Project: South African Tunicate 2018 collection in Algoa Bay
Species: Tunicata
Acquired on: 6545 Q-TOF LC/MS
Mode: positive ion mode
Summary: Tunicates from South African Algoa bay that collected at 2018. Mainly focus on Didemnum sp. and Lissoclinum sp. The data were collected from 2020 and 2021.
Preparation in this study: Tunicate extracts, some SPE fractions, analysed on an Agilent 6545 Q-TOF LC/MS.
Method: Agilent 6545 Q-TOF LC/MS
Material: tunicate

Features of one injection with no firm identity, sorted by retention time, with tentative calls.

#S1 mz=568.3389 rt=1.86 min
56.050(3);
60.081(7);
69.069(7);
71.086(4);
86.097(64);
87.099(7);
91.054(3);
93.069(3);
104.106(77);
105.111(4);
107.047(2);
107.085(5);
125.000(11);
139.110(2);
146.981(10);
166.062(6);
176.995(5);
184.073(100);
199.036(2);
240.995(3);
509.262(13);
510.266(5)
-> A weak lead: LPC 22:6, C30H50NO7P, [M+H]+. Confidence 0.53.
Assigned peaks: 509.262 C27H42O7P+ loss of C3H9N | 176.995 C5H6O5P+ | 166.062 C5H13NO3P+ | 125.000 C2H6O4P+ | 107.085 C8H11+ | 104.106 C5H14NO+ | 86.097 C5H12N+ | 69.069 C5H9+ | 60.081 C3H10N+

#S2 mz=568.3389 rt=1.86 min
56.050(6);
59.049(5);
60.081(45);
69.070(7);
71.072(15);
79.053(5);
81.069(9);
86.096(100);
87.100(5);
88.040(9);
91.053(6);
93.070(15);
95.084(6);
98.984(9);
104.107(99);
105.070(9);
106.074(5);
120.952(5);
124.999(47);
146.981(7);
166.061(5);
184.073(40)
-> A weak lead: LPC 22:6, C30H50NO7P, [M+H]+. Confidence 0.51.
Assigned peaks: 124.999 C2H6O4P+ | 105.070 C8H9+ | 104.107 C5H14NO+ | 98.984 H4O4P+ | 93.070 C7H9+ | 88.040 C3H6NO2+ | 86.096 C5H12N+ | 81.069 C6H9+ | 79.053 C6H7+ | 69.070 C5H9+ | 60.081 C3H10N+ | 59.049 C3H7O+ | 56.050 C3H6N+

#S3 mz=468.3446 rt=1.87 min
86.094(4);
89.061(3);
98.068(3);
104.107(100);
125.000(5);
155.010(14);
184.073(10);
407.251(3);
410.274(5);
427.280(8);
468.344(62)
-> Likely the lipid LPC O-15:0 (C23H50NO6P, [M+H]+). Confidence 0.81.
Assigned peaks: 468.344 precursor | 155.010 C3H8O5P+ | 125.000 C2H6O4P+ | 104.107 C5H14NO+

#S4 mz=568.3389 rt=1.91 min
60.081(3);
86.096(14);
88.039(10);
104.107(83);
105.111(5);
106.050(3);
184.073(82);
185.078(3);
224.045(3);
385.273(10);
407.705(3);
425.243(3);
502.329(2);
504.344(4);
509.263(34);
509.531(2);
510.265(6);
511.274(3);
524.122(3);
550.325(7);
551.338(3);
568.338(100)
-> Best ion formula, uncertain: C28H52NNaO7P+. Confidence 0.77.
Assigned peaks: 568.338 precursor | 550.325 C28H50NNaO6P+ loss of H2O | 509.263 C25H43NaO7P+ loss of C3H9N | 504.344 C26H51NO6P+ loss of C2HNaO | 385.273 C25H37O3+ | 104.107 C5H14NO+ | 88.039 C3H6NO2+ | 86.096 C5H12N+

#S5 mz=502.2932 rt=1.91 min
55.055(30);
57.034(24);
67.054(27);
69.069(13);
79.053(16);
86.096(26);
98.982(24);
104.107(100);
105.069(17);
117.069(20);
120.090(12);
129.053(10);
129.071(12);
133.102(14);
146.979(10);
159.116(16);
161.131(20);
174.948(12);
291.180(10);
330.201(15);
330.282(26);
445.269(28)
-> Best ion formula, uncertain: C25H45NO7P+. Confidence 0.58.
Assigned peaks: 445.269 C23H42O6P+ loss of C2H3NO | 161.131 C12H17+ | 159.116 C12H15+ | 133.102 C10H13+ | 129.071 C10H9+ | 129.053 C6H9O3+ | 117.069 C9H9+ | 105.069 C8H9+ | 104.107 C5H14NO+ | 86.096 C5H12N+ | 79.053 C6H7+ | 69.069 C5H9+ | 67.054 C5H7+ | 57.034 C3H5O+ | 55.055 C4H7+
Possible structures for C25H44NO7P [M+H]+ (probability): GP-NAE 20:4, CCCCCC=CCC=CCC=CCC=CCCCC(=O)NCCOP(=O)(O)OCC(O)CO (43%) | something else (57%)

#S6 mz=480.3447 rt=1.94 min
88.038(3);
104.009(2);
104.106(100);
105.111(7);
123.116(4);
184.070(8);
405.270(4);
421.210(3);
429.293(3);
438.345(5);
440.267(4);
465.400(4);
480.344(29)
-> Likely formula C24H50NO6P ([M+H]+, ion C24H51NO6P+). Likely class: Glycerophospholipids. A better scan would help confirm this. Confidence 0.81.
Assigned peaks: 480.344 precursor | 123.116 C9H15+ | 104.106 C5H14NO+

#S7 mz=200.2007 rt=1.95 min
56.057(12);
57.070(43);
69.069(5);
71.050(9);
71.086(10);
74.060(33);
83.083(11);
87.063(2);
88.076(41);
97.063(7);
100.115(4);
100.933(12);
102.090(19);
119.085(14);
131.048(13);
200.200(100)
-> Likely formula C12H25NO ([M+H]+, ion C12H26NO+). A better scan would help confirm this. Confidence 0.89.
Assigned peaks: 200.200 precursor | 88.076 C4H10NO+ | 74.060 C3H8NO+ | 71.050 C4H7O+ | 69.069 C5H9+ | 57.070 C4H9+
Possible structures for C12H25NO [M+H]+ (probability): Dodecanamide, CCCCCCCCCCCC(N)=O (41%) | something else (59%)

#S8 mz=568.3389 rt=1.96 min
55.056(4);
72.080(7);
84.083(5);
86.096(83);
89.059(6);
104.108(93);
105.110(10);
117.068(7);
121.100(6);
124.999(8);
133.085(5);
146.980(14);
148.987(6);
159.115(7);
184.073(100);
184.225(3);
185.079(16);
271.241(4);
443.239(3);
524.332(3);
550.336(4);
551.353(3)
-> A weak lead: LPC 22:6, C30H50NO7P, [M+H]+. Confidence 0.54.
Assigned peaks: 271.241 C20H31+ | 124.999 C2H6O4P+ | 121.100 C9H13+ | 104.108 C5H14NO+ | 86.096 C5H12N+ | 72.080 C4H10N+
